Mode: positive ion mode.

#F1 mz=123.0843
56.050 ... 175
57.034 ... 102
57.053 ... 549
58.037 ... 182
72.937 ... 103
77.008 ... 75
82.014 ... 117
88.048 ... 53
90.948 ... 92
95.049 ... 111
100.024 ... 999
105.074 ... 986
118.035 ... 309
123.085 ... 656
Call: Neutral losses: H2O to 105.074. It comes off at 25 s.

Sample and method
Source given for the study: environmental samples
Mass spectrometer: Q Exactive
Preparation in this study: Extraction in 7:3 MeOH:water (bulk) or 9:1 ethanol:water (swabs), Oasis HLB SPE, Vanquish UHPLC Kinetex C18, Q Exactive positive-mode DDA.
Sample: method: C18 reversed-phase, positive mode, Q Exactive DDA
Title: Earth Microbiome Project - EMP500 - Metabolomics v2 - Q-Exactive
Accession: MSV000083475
